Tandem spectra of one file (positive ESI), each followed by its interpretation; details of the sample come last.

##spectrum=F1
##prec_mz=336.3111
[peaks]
    89.060(100)
    151.097(60) = C6H15O4+
    133.086(28)
    319.284(17) = C18H39O4+ (loss of NH3)
    85.101(17) = C6H13+
    318.214(16)
    319.154(15)
    101.060(15) = C5H9O2+
    301.180(13)
    319.191(12)
Annotation: [M+NH4]+ of C18H38O4; a weak lead is Triethylene Glycol Monododecyl Ether, CCCCCCCCCCCCOCCOCCOCCO or something close to it. Likely class: Organooxygen compounds. Retention 494 s.
Ranked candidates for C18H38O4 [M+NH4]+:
- Triethylene Glycol Monododecyl Ether, CCCCCCCCCCCCOCCOCCOCCO: 0.43
- other: 0.57

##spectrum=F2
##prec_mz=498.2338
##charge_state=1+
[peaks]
    115.075(100) = C6H11O2+
    453.176(51) = C22H29O10+ (loss of C2H7N)
    155.071(42) = C8H11O3+
    97.065(35) = C6H9O+
    99.044(34) = C5H7O2+
    89.060(30) = C4H9O2+
    133.101(26) = C10H13+
    107.086(25) = C8H11+
    81.070(24) = C6H9+
    109.065(24) = C7H9O+
Annotation: Ion formula probably C24H36NO10+. Retention 500 s.

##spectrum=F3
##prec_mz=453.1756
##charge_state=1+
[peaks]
    155.070(100) = C8H11O3+
    193.050(84) = C10H9O4+
    453.174(76) = precursor
    237.076(36) = C12H13O5+
    149.023(35) = C8H5O3+
    409.150(26) = C20H25O9+ (loss of C2H4O)
    281.102(22) = C14H17O6+
    83.049(14) = C5H7O+
    111.044(12) = C6H7O2+
    127.075(9) = C7H11O2+
Annotation: Ion formula probably C22H29O10+. Likely class: Carboxylic acids and derivatives. Retention 510 s.

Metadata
Source given for the study: environmental samples
Instrument: Q Exactive
Study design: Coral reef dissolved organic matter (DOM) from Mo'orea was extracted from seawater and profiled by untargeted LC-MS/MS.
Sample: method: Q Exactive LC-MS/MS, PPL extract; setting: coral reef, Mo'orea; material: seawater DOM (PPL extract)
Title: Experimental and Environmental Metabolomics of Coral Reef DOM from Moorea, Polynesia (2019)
